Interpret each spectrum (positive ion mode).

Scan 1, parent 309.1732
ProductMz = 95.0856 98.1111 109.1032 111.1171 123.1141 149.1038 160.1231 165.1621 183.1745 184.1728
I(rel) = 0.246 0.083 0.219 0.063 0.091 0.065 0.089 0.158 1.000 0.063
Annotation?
Likely formula C14H28O5S ([M+H]+, ion C14H29O5S+). This scan alone may not settle the call. Observed at 305 s.
Possible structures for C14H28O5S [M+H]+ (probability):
2-dodecanoyloxyethanesulfonic acid, CCCCCCCCCCCC(=O)OCCS(=O)(=O)O (26%)
2-hydroxyethylsulfonyl dodecanoate, CCCCCCCCCCCC(=O)OS(=O)(=O)CCO (3%)
something else (71%)
Peaks:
95.0856 = C7H11+
111.1171 = C8H15+
183.1745 = C12H23O+

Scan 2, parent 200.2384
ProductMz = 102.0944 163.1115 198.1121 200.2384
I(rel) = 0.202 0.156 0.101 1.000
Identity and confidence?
Ion formula probably C13H30N+. This scan alone may not settle the call. Observed at 305 s.

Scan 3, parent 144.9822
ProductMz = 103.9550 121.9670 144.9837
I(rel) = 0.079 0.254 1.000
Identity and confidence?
Ion formula probably C5H2N2NaS+. This scan alone may not settle the call. Observed at 305 s.

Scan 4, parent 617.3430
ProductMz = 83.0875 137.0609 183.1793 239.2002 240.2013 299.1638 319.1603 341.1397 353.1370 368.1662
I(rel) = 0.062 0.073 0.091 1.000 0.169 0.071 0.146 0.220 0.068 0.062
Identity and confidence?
Ion formula probably C28H57O10S2+. This scan alone may not settle the call. Observed at 306 s.
Possible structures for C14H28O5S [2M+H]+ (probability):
2-dodecanoyloxyethanesulfonic acid, CCCCCCCCCCCC(=O)OCCS(=O)(=O)O (30%)
something else (70%)
Peaks:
137.0609 = C8H9O2+
239.2002 = C15H27O2+
299.1638 = C19H23O3+

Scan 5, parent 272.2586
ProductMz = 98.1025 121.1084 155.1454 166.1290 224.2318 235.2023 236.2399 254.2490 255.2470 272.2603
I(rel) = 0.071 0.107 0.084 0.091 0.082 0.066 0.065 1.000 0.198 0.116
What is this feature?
Likely formula C16H33NO2 ([M+H]+, ion C16H34NO2+). This scan alone may not settle the call. Observed at 306 s.
Peaks:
254.2490 = C16H32NO+
272.2603 = precursor

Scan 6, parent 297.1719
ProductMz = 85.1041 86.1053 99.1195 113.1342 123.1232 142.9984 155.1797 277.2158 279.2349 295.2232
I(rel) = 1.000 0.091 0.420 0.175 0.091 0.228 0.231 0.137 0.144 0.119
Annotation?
Low-mass fragments fit 155.1797 C11H23+, 142.9984 C5H3O5+. Observed at 308 s.

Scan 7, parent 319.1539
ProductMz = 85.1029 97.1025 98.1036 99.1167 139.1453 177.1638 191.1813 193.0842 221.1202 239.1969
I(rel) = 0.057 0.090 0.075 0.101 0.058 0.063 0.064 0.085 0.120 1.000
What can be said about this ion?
Neutral losses: SO3 to 239.1969. Low-mass fragments fit 99.1167 C7H15+. Observed at 308 s.

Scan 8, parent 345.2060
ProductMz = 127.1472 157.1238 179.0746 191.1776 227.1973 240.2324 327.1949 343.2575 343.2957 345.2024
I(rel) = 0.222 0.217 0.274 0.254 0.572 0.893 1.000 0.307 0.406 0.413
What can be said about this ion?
The ion is C21H29O4+. Much of the strong signal is not assigned to this ion. Observed at 309 s.

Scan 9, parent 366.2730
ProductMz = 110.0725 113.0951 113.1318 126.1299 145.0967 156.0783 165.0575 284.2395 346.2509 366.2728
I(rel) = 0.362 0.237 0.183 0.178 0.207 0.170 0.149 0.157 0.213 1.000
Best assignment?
Ion formula probably C20H36N3O3+. Observed at 310 s.
Peaks:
113.0951 = C7H13O+
113.1318 = C8H17+
145.0967 = C6H13N2O2+
366.2728 = precursor

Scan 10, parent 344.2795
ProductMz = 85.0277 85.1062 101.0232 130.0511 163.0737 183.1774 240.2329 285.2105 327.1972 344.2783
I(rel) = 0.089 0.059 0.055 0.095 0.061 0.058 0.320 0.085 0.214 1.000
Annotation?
Ion formula probably C19H38NO4+. Observed at 311 s.

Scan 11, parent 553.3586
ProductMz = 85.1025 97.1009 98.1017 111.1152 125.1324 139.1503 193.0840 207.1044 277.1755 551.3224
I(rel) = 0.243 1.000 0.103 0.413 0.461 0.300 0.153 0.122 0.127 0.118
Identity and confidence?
Low-mass fragments fit 125.1324 C9H17+, 97.1009 C7H13+. Observed at 312 s.

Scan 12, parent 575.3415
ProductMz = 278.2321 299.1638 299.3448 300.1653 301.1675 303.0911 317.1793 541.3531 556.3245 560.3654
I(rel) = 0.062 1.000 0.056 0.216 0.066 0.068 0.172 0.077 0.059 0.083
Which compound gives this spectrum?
The ion is C29H51O11+. Likely class: Glycerolipids. This scan alone may not settle the call. Observed at 313 s.
Peaks:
299.1638 = C19H23O3+
303.0911 = C9H19O11+

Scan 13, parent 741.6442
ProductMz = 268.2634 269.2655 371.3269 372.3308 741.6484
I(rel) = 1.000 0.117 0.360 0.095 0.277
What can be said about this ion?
Ion formula probably C42H85N4O6+. Observed at 316 s.
Possible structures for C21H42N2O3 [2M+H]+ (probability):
Myristamidopropyl betaine, CCCCCCCCCCCCCC(=O)NCCC[N+](C)(C)CC(=O)[O-] (30%)
something else (70%)
Peaks:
268.2634 = C17H34NO+
371.3269 = C21H43N2O3+
741.6484 = precursor

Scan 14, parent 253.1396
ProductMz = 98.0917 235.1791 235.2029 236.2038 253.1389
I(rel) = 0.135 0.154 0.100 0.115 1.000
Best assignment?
The ion is C12H22NaO4+. This scan alone may not settle the call. Observed at 317 s.

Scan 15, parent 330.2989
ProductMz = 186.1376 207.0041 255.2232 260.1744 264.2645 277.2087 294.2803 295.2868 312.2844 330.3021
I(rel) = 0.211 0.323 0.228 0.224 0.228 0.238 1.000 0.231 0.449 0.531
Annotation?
The ion is C19H40NO3+. Observed at 317 s.

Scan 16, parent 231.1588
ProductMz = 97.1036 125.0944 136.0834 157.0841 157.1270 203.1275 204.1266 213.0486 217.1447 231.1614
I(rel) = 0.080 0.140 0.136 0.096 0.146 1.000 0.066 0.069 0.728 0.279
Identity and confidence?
Tentatively 9-O-ethyl 1-O-methyl nonanedioate, CCOC(=O)CCCCCCCC(=O)OC (C12H22O4, [M+H]+). Likely class: Fatty Acyls. Observed at 318 s.
Possible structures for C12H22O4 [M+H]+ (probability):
9-O-ethyl 1-O-methyl nonanedioate, CCOC(=O)CCCCCCCC(=O)OC (62%)
something else (38%)
Peaks:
203.1275 = C10H19O4+
217.1447 = C11H21O4+
231.1614 = precursor

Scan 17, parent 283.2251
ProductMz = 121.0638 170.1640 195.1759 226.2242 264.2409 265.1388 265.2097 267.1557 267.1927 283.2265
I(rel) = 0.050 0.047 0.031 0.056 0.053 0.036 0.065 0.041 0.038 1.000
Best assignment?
Low-mass fragments fit 170.1640 C9H20N3+. Observed at 319 s.

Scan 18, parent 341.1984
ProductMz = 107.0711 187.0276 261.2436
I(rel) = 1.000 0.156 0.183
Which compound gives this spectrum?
Tentatively 2-(2-undecoxyethoxy)ethyl hydrogen sulfate, CCCCCCCCCCCOCCOCCOS(=O)(=O)O or a related isomer (C15H32O6S, [M+H]+). Likely class: Organic sulfuric acids and derivatives. Observed at 320 s.
Possible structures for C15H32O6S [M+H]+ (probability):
2-(2-undecoxyethoxy)ethyl hydrogen sulfate, CCCCCCCCCCCOCCOCCOS(=O)(=O)O (59%)
something else (41%)
Peaks:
107.0711 = C4H11O3+
187.0276 = C4H11O6S+
261.2436 = C15H33O3+

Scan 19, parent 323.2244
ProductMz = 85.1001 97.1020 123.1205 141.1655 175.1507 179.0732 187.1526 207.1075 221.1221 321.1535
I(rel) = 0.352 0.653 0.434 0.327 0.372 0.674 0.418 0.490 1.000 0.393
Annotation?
Low-mass fragments fit 97.1020 C7H13+, 85.1001 C6H13+. Observed at 322 s.

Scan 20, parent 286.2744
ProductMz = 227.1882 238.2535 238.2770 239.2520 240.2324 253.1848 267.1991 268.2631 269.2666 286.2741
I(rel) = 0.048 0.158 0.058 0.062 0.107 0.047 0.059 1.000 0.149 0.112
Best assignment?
Tentatively 1-aminoheptadec-3-ene-1,2-diol, CCCCCCCCCCCCCC=CC(O)C(N)O or a related isomer (C17H35NO2, [M+H]+). Observed at 322 s.
Peaks:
238.2535 = C16H32N+
240.2324 = C15H30NO+
268.2631 = C17H34NO+
286.2741 = precursor

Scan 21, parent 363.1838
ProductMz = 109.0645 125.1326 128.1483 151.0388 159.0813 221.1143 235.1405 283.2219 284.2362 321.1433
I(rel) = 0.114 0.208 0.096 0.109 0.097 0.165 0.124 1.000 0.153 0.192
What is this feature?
Ion formula probably C15H32NaO6S+. This scan alone may not settle the call. Observed at 322 s.
Possible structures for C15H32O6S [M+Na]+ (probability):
2-(2-undecoxyethoxy)ethyl hydrogen sulfate, CCCCCCCCCCCOCCOCCOS(=O)(=O)O (13%)
(3-dodecoxy-2-hydroxypropyl) hydrogen sulfate, CCCCCCCCCCCCOCC(O)COS(=O)(=O)O (7%)
something else (80%)
Peaks:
109.0645 = C7H9O+
125.1326 = C9H17+
159.0813 = C11H11O+
283.2219 = C15H32NaO3+

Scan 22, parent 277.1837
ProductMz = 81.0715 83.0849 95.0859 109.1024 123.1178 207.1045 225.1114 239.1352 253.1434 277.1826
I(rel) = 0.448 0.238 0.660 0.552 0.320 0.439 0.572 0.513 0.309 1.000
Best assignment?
Ion formula probably C14H29O3S+. This scan alone may not settle the call. Observed at 322 s.

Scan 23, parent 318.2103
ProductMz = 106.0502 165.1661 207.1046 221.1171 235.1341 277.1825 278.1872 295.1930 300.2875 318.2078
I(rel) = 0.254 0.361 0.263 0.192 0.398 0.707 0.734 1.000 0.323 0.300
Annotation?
Ion formula probably C16H32NO3S+. This scan alone may not settle the call. Observed at 322 s.

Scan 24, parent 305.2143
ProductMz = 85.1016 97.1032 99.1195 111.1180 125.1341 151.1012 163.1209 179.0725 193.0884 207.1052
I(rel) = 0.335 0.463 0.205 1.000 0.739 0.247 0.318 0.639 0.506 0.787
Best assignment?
Ion formula probably C16H33O3S+. This scan alone may not settle the call. Observed at 323 s.

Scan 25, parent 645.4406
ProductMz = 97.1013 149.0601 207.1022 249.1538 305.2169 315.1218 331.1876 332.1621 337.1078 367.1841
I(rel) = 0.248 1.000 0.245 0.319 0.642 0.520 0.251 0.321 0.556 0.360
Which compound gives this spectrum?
Ion formula probably C32H69O8S2+. This scan alone may not settle the call. Observed at 325 s.

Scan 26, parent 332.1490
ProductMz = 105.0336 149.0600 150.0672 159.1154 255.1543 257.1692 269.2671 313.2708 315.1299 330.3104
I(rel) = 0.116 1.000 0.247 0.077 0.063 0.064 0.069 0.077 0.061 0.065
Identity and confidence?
Ion formula probably C18H22NO5+. This scan alone may not settle the call. Observed at 328 s.
Peaks:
105.0336 = C7H5O+
149.0600 = C9H9O2+
159.1154 = C12H15+

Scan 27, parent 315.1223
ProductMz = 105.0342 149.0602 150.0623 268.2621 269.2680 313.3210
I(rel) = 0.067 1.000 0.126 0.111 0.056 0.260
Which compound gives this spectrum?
Likely Diethylene glycol dibenzoate, O=C(OCCOCCOC(=O)c1ccccc1)c1ccccc1 (C18H18O5, [M+H]+). This scan alone may not settle the call. Observed at 329 s.
Possible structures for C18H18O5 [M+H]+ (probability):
Diethylene glycol dibenzoate, O=C(OCCOCCOC(=O)c1ccccc1)c1ccccc1 (87%)
something else (13%)
Peaks:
105.0342 = C7H5O+ benzoyl
149.0602 = C9H9O2+ (piece *CCOC(=O)c1ccccc1)

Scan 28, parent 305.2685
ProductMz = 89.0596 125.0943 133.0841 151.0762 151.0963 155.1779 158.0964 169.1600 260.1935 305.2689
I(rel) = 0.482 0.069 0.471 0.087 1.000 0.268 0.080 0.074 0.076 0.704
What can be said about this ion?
Likely formula C17H36O4 ([M+H]+, ion C17H37O4+). This scan alone may not settle the call. Observed at 329 s.
Possible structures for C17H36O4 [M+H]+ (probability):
2-[2-(2-undecoxyethoxy)ethoxy]ethanol, CCCCCCCCCCCOCCOCCOCCO (21%)
2-[2-[2-(3-methyldecoxy)ethoxy]ethoxy]ethanol, CCCCCCCC(C)CCOCCOCCOCCO (5%)
2-[2-[2-(2-methyldecoxy)ethoxy]ethoxy]ethanol, CCCCCCCCC(C)COCCOCCOCCO (3%)
something else (71%)
Peaks:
151.0963 = C6H15O4+
305.2689 = precursor

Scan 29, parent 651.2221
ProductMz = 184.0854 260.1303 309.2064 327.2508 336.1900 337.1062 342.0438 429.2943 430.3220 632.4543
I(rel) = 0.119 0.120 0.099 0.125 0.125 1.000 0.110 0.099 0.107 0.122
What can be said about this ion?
Ion formula probably C36H36NaO10+. This scan alone may not settle the call. Observed at 329 s.

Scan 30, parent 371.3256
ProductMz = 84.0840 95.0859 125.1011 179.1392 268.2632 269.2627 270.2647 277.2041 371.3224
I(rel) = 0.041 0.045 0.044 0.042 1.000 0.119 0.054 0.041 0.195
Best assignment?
Ion formula probably C21H43N2O3+. Observed at 330 s.
Peaks:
95.0859 = C7H11+
179.1392 = C7H19N2O3+
268.2632 = C17H34NO+
371.3224 = precursor

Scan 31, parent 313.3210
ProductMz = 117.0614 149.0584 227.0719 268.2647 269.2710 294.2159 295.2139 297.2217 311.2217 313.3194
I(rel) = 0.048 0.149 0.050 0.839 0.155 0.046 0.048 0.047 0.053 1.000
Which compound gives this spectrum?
Likely formula C19H40N2O ([M+H]+, ion C19H41N2O+). This scan alone may not settle the call. Observed at 330 s.
Possible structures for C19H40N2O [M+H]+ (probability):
N-[3-(dimethylamino)propyl]tetradecanamide, CCCCCCCCCCCCCC(=O)NCCCN(C)C (11%)
something else (89%)
Peaks:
268.2647 = C17H34NO+
313.3194 = precursor

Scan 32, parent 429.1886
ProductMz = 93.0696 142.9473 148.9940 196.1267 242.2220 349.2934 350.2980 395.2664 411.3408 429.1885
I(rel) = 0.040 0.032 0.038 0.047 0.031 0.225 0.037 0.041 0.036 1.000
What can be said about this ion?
Ion formula probably C22H30NaO7+. This scan alone may not settle the call. Observed at 331 s.

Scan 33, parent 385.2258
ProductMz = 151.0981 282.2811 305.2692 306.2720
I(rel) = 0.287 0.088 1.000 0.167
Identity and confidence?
Tentatively 2-[2-(2-undecoxyethoxy)ethoxy]ethyl hydrogen sulfate, CCCCCCCCCCCOCCOCCOCCOS(=O)(=O)O or a related isomer (C17H36O7S, [M+H]+). Likely class: Organic sulfuric acids and derivatives. This scan alone may not settle the call. Observed at 331 s.
Possible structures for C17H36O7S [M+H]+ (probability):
2-[2-(2-undecoxyethoxy)ethoxy]ethyl hydrogen sulfate, CCCCCCCCCCCOCCOCCOCCOS(=O)(=O)O (59%)
something else (41%)
Peaks:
305.2692 = C17H37O4+

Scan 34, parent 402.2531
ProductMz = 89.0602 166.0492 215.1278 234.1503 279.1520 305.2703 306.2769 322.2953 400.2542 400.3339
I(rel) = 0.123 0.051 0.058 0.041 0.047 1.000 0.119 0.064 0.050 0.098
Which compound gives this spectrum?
Likely formula C17H36O7S ([M+NH4]+, ion C17H40NO7S+). Observed at 332 s.
Possible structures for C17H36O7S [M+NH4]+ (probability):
2-[2-(2-undecoxyethoxy)ethoxy]ethyl hydrogen sulfate, CCCCCCCCCCCOCCOCCOCCOS(=O)(=O)O (47%)
something else (53%)
Peaks:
89.0602 = C4H9O2+
215.1278 = C11H19O4+
305.2703 = C17H37O4+

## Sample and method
Organism: Homo sapiens
MS platform: maXis
Preparation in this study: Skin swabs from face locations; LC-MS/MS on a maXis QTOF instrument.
Treatment: Colgate facial cleanser
Material: facial skin swab
Time: day 1, 24 hours after first use
Study: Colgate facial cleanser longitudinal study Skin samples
Tags: Facial cleanser, skin, temporal
